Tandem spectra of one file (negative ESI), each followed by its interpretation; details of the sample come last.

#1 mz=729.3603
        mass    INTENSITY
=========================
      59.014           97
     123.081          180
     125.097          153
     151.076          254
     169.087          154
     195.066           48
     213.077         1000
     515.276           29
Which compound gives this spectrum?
Fragments with one fitting formula: 125.097 C8H13O-, 123.081 C8H11O-, 59.014 C2H3O2-. Candidate ion formulas, none certain: C38H53N2O12- (95% of fragment height). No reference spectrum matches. CE 27.5.

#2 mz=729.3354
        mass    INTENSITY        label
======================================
      59.014          610    C2H3O2-
      71.014          342    C3H3O2-
      73.029          103    C3H5O2-
      85.029          308    C4H5O2-
      89.024          263    C3H5O3-
      99.009           96    C4H3O3-
     101.024          369    C4H5O3-
     113.024          309    C5H5O3-
     361.277           82
     685.341         1000
Which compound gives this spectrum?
C35H53O16-; most likely C35H54O16 as [M-H]-. No structure assigned. Estimated probability 0.92. CE 27.5.

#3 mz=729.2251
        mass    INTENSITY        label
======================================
      59.014          817    C2H3O2-
      87.009           28
     105.019          168    C3H5O4-
     119.050           26
     145.029         1000    C9H5O2-
     147.030          396    C5H7O5-
     163.040          308    C9H7O3-
     189.056          171   C11H9O3-
     251.055           31
     293.066          503  C14H13O7-
What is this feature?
Ion formula probably C32H41O19-. Estimated probability 0.81. CE 27.5.

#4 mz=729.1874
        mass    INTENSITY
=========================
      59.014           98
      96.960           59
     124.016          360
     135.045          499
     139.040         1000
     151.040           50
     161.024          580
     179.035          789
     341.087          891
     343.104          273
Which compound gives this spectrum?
Fragments with one fitting formula: 139.040 C7H7O3-, 59.014 C2H3O2-. Candidate ion formulas, none certain: C35H37O15S- (86% of fragment height); C25H38N4O19P- (88% of fragment height). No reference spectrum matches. CE 27.5.

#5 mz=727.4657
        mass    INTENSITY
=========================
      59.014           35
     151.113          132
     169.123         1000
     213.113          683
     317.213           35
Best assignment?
Candidate ion formulas, none certain: C39H67O12- (89% of fragment height). Under C39H67O12-: main product ions: 213.113 C11H17O4-, 169.123 C10H17O2-, 151.113 C10H15O-. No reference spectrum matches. CE 27.5.

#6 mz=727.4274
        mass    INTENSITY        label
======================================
      59.014         1000    C2H3O2-
      69.035          101     C4H5O-
      71.014          185    C3H3O2-
      73.029          478    C3H5O2-
      85.029          218    C4H5O2-
     101.024          200    C4H5O3-
     113.024          361    C5H5O3-
     341.786          103
     678.320          107
     683.322          551
What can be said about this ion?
Ion formula probably C38H63O13-. Estimated probability 0.81. CE 27.5.

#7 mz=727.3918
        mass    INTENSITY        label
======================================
      59.014          276    C2H3O2-
      71.014          126    C3H3O2-
      73.029          211    C3H5O2-
     101.024          181    C4H5O3-
     443.317           66  C28H43O4-
     461.328          286  C28H45O5-
     623.380           73 C34H55O10-
     641.392          159 C34H57O11- (C3H2O3 lost)
     683.312           47
     683.402         1000 C36H59O12- (CO2 lost)
Annotation?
C37H59O14-; most likely C37H60O14 as [M-H]-. No structure assigned. Estimated probability 0.86. CE 27.5.

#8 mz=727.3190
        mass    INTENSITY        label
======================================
      59.014          410    C2H3O2-
      71.014          420    C3H3O2-
      89.024          489    C3H5O3-
     101.024          485    C4H5O3-
     113.024          316    C5H5O3-
     119.035          185    C4H7O4-
     131.035          241    C5H7O4-
     161.046          287    C6H9O5-
     221.067          247   C8H13O7-
     683.326         1000
What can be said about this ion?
C35H51O16-; most likely C35H52O16 as [M-H]-. No structure assigned. Estimated probability 0.95. CE 27.5.

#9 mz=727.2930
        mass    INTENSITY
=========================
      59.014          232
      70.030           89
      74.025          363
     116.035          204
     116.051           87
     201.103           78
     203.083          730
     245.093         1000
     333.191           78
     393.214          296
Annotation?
Fragments with one fitting formula: 116.051 C8H6N-, 116.035 C4H6NO3-, 74.025 C2H4NO2-, 70.030 C3H4NO-, 59.014 C2H3O2-. Often a marker: 74.025 (glycinate); isomers are possible. No confident formula. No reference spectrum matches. CE 27.5.

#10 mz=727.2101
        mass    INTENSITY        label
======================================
      96.960           20
     107.050          142     C7H7O-
     133.066           60     C9H9O-
     149.061          246    C9H9O2-
     177.056          332   C10H9O3-
     179.035          628    C9H7O4-
     221.046           20
     239.056         1000  C11H11O6-
Which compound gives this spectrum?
Ion formula probably C32H39O19-. Estimated probability 0.81. CE 27.5.

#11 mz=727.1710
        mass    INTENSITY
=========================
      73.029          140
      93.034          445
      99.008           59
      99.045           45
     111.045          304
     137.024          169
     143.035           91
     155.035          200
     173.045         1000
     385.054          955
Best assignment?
Fragments with one fitting formula: 143.035 C6H7O4-, 111.045 C6H7O2-, 99.008 C4H3O3-, 93.034 C6H5O-, 73.029 C3H5O2-. Often a marker: 93.034 (phenolate); isomers are possible. No confident formula. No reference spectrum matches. CE 27.5.

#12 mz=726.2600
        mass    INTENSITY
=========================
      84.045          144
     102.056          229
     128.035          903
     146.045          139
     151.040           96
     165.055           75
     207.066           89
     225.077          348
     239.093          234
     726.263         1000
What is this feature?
Fragments with one fitting formula: 128.035 C5H6NO3-, 102.056 C4H8NO2-, 84.045 C4H6NO-. No confident formula. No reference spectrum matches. CE 27.5.

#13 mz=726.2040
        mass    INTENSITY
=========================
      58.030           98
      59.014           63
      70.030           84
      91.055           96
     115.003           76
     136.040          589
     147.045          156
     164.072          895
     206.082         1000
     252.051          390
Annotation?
Candidate ion formulas, none certain: C35H36NO16- (92% of fragment height). If right, neutral C35H37NO16, [M-H]-. Under C35H36NO16-: assigned ions: 252.051 C11H10NO6-, 206.082 C11H12NO3-, 164.072 C9H10NO2-, 147.045 C9H7O2-, 136.040 C7H6NO2-, 115.003 C4H3O4-, 91.055 C7H7-, 70.030 C3H4NO-, 59.014 C2H3O2-, 58.030 C2H4NO-. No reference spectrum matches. CE 27.5.

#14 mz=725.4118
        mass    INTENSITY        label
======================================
      59.014          326    C2H3O2-
      71.014          104    C3H3O2-
      85.029           60    C4H5O2-
      89.024          178    C3H5O3-
     101.024          116    C4H5O3-
     103.040          114    C4H7O3-
     113.024          103    C5H5O3-
     441.303           70  C28H41O4-
     545.349          361  C32H49O7-
     725.413         1000  precursor
Best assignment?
C38H61O13-; most likely C38H62O13 as [M-H]-. No structure assigned. Estimated probability 0.74. CE 27.5.

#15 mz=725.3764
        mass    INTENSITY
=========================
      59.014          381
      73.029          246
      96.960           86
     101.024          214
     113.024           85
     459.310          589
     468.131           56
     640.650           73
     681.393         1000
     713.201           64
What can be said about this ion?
Ion formula probably C37H57O14-. CE 27.5.

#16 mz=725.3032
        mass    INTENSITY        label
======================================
      59.014          304    C2H3O2-
      71.014          193    C3H3O2-
      73.029           81    C3H5O2-
      75.009          285    C2H3O3-
      85.029          294    C4H5O2-
      99.009           95    C4H3O3-
     101.024          101    C4H5O3-
     113.024          438    C5H5O3-
     301.217          325  C20H29O2-
     681.309         1000
What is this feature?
Ion formula probably C35H49O16-. Estimated probability 0.81. CE 27.5.

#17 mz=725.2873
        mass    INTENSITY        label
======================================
      59.014         1000    C2H3O2-
      71.014          125    C3H3O2-
      73.029          139    C3H5O2-
      85.029           25
      89.024          137    C3H5O3-
     101.024          220    C4H5O3-
     113.024           88    C5H5O3-
     119.034           46    C4H7O4-
     161.045           52    C6H9O5-
     347.171          377  C16H27O8-
Which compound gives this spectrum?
Ion formula probably C31H49O19-. Estimated probability 0.68. CE 27.5.

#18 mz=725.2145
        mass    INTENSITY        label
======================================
      99.009          159    C4H3O3-
     112.988          171     C4HO4-
     142.999          155    C5H3O5-
     174.016          176   C6H6O6-•
     209.082          262  C11H13O4-
     262.048          172 C13H10O6-•
     265.071          161
     277.072          330  C14H13O6-
     337.093          233  C16H17O8-
     725.214         1000  precursor
Which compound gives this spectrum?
Ion formula probably C29H41O21-. Estimated probability 0.63. CE 27.5.

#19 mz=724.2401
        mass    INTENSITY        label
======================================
      74.025           94   C2H4NO2-
      99.056           69   C4H7N2O-
     128.035          364   C5H6NO3-
     143.046          540  C5H7N2O3-
     160.007          119  C5H6NO3S-
     167.046           58  C7H7N2O3-
     179.046          132  C8H7N2O3-
     210.089           92 C9H12N3O3-
     272.089           63 C10H14N3O6-
     306.077         1000
Which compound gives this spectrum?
Ion formula probably C32H42N3O14S-. Likely class: Carboxylic acids and derivatives. Estimated probability 0.64. CE 27.5.

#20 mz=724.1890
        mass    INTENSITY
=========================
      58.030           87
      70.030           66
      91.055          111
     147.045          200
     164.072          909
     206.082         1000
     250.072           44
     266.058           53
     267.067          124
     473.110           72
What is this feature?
Candidate ion formulas, none certain: C35H34NO16- (91% of fragment height). If right, neutral C35H35NO16, [M-H]-. Under C35H34NO16-: peaks explained: 473.110 C23H21O11-, 267.067 C16H11O4-, 206.082 C11H12NO3-, 164.072 C9H10NO2-, 147.045 C9H7O2-, 91.055 C7H7-, 70.030 C3H4NO-, 58.030 C2H4NO-. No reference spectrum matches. CE 27.5.

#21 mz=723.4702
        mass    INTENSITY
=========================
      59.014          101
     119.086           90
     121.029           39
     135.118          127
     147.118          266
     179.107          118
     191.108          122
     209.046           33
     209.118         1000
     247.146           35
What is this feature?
Fragments with one fitting formula: 147.118 C11H15-, 135.118 C10H15-, 119.086 C9H11-, 59.014 C2H3O2-. Candidate ion formulas, none certain: C41H63N4O7- (98% of fragment height). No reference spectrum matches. CE 27.5.

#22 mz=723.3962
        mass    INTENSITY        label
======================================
      59.014         1000    C2H3O2-
      71.014          103    C3H3O2-
      89.024           97    C3H5O3-
     101.024          113    C4H5O3-
     113.024           75    C5H5O3-
     119.035           31
     141.017          428
     542.339           20
     723.398          613  precursor
Identity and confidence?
C38H59O13-; most likely C38H60O13 as [M-H]-. No structure assigned. Estimated probability 0.74. CE 27.5.
Possible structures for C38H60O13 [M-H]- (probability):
  CC(=O)OC(C)(C)CCC(=O)C(C)(O)C1C(O)CC2(C)C3CC=C4C(CC(O)C(OC5OC(CO)C(O)C(O)C5O)C4(C)C)C3(C)C(=O)CC12C: 0.06
  CC1CCC2(OC1)OC1CC3C4CC=C5CC(OC6OC(CO)C(O)C(O)C6OC6OC(O)C(O)C(O)C6O)CCC5(C)C4CCC3(C)C1C2C: 0.04
  something else: 0.90

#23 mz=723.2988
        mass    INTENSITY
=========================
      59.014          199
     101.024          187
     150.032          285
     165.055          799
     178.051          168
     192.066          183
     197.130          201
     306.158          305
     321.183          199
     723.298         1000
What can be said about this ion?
Fragments with one fitting formula: 101.024 C4H5O3-, 59.014 C2H3O2-. No confident formula. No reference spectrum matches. CE 27.5.

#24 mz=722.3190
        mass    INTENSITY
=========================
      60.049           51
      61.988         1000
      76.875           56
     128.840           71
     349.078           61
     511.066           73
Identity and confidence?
Candidate ion formulas, none certain: C39H48NO12- (56% of fragment height). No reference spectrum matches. CE 27.5.

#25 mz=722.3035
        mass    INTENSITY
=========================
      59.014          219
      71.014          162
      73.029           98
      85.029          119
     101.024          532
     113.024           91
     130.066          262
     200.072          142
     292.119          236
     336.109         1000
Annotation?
Candidate ion formulas, none certain: C35H48NO15- (94% of fragment height). Under C35H48NO15-: fragment formulas: 336.109 C16H18NO7-, 292.119 C15H18NO5-, 200.072 C12H10NO2-, 130.066 C9H8N-, 113.024 C5H5O3-, 101.024 C4H5O3-, 85.029 C4H5O2-, 73.029 C3H5O2-, 71.014 C3H3O2-, 59.014 C2H3O2-. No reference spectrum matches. CE 27.5.

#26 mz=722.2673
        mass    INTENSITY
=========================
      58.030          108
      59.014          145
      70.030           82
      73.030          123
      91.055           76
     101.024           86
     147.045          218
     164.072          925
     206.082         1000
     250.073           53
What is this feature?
Candidate ion formulas, none certain: C34H44NO16- (92% of fragment height). If right, neutral C34H45NO16, [M-H]-. Under C34H44NO16-: fragments: 250.073 C12H12NO5-, 206.082 C11H12NO3-, 164.072 C9H10NO2-, 147.045 C9H7O2-, 101.024 C4H5O3-, 91.055 C7H7-, 73.030 C3H5O2-, 70.030 C3H4NO-, 59.014 C2H3O2-, 58.030 C2H4NO-. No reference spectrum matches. CE 27.5.

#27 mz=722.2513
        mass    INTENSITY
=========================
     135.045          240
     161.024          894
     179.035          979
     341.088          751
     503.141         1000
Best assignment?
Candidate ion formulas, none certain: C30H44NO19- (100% of fragment height). Under C30H44NO19-: peaks explained: 503.141 C21H27O14-, 341.088 C15H17O9-, 179.035 C9H7O4-, 161.024 C9H5O3-, 135.045 C8H7O2-. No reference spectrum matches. CE 27.5.

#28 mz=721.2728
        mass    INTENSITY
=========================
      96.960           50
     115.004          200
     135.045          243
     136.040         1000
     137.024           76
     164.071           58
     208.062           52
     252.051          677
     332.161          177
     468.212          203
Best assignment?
Fragments with one fitting formula: 115.004 C4H3O4-. Candidate ion formulas, none certain: C36H41N4O12- (83% of fragment height). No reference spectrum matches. CE 27.5.

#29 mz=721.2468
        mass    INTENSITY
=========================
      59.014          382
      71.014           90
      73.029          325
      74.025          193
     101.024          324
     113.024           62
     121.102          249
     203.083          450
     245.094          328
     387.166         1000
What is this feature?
Candidate ion formulas, none certain: C33H41N2O16- (81% of fragment height). If right, neutral C33H42N2O16, [M-H]-. Under C33H41N2O16-: main product ions: 387.166 C18H27O9-, 245.094 C13H13N2O3-, 203.083 C11H11N2O2-, 121.102 C9H13-, 113.024 C5H5O3-, 101.024 C4H5O3-, 74.025 C2H4NO2-, 73.029 C3H5O2-, 71.014 C3H3O2-, 59.014 C2H3O2-. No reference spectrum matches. CE 27.5.

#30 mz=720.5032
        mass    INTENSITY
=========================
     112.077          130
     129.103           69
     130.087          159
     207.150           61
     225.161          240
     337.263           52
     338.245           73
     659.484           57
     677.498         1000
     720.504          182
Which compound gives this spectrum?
Losses from the precursor: HNCO to 677.498. Fragments with one fitting formula: 129.103 C6H13N2O-, 112.077 C6H10NO-. No confident formula. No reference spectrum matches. CE 27.5.

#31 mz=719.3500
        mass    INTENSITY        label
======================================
      59.014           41    C2H3O2-
      83.050           36
     101.024           43    C4H5O3-
     179.108           73  C11H15O2-
     197.118         1000  C11H17O3-
     209.118          580  C12H17O3-
     241.109           63  C12H17O5-
     253.094           34
     687.324          357 C33H51O15- (CH4O lost)
     719.351          399  precursor
Best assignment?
Ion formula probably C34H55O16-. Estimated probability 0.59. CE 27.5.

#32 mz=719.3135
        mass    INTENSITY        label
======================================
      59.014          223    C2H3O2-
      71.014          212    C3H3O2-
      73.029           78    C3H5O2-
      75.009          195    C2H3O3-
      85.029          215    C4H5O2-
      99.009          105    C4H3O3-
     101.024          108    C4H5O3-
     113.024          249    C5H5O3-
     277.217           95
     675.323         1000 C32H51O15- (CO2 lost)
Best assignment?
C33H51O17-; most likely C33H52O17 as [M-H]-. No structure assigned. Estimated probability 0.89. CE 27.5.

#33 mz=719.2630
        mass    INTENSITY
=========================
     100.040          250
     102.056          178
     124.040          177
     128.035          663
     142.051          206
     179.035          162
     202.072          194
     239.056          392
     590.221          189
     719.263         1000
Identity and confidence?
Losses from the precursor: C5H7NO3 to 590.221. Fragments with one fitting formula: 128.035 C5H6NO3-, 102.056 C4H8NO2-, 100.040 C4H6NO2-. No confident formula. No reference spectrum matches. CE 27.5.

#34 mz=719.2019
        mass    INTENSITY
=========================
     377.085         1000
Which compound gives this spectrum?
Candidate ion formulas, none certain: C34H41O13P2- (89% of fragment height). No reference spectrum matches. CE 27.5.

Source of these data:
Organism listed for the study: Selaginella moellendorffii
Instrument: Q Exactive
Title: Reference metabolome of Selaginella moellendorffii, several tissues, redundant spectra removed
